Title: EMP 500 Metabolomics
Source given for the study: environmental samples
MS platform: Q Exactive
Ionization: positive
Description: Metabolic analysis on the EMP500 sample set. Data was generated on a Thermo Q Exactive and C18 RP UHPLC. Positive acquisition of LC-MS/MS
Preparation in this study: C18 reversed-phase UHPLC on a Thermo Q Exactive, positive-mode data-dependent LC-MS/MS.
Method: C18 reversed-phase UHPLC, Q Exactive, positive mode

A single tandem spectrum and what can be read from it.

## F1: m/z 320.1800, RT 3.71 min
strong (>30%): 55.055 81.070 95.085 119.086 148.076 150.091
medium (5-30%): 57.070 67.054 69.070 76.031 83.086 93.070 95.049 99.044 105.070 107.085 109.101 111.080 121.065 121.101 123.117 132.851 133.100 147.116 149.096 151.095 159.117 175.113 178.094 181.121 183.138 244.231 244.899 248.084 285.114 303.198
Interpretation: Low-mass fragments fit 159.117 C12H15+, 133.100 C10H13+, 123.117 C9H15+, 121.101 C9H13+, 121.065 C8H9O+, 119.086 C9H11+, 111.080 C7H11O+, 109.101 C8H13+, 107.085 C8H11+, 105.070 C8H9+, 95.085 C7H11+, 93.070 C7H9+, 83.086 C6H11+, 81.070 C6H9+, 69.070 C5H9+, 67.054 C5H7+, 57.070 C4H9+, 55.055 C4H7+. Ranked ion formulas (unconfirmed): C15H31NO2PS+, score 0.08.
